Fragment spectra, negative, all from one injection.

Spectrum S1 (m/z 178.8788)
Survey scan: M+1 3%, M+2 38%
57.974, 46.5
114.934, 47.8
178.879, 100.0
Reads as inorganic or metal-containing ion. A better scan would help confirm this. Confidence 0.76. tR 68 s. Energy setting: 30.

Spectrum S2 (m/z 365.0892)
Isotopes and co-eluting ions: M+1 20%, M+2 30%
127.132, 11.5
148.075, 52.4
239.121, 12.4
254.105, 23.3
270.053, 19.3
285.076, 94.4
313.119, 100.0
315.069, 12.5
Tentative composition C17H18ClN2O5-. This ion alone may not settle the call. Confidence 0.72. tR 67 s. Energy setting: 30.
Annotated peaks: 148.075 C9H10NO-; 254.105 C15H14N2O2-•; 270.053 C12H13ClNO4- loss of C5H5NO; 285.076 C16H14ClN2O- loss of CH4O4

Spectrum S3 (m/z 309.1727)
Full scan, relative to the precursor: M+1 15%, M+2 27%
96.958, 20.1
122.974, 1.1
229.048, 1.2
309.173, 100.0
Tentative composition C14H29O5S-. Class: Organic sulfuric acids and derivatives. Confidence 0.80. tR 68 s. Energy setting: 30.
Possible structures for C14H30O5S [M-H]- (probability): 0.12 C12-ae1s (tentative), CCCCCCCCCCCCOCCOS(=O)(=O)O; 0.88 something else
Annotated peaks: 96.958 HO4S-; 122.974 C2H3O4S-; 309.173 precursor

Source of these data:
Mass spectrometer: Thermo Q Exactive Plus Orbitrap
Study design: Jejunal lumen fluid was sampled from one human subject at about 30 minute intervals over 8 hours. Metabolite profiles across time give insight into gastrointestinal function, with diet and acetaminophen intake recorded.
Sample: run type: pooled QC; method: HILIC, negative mode; material: Jejunum
Dataset: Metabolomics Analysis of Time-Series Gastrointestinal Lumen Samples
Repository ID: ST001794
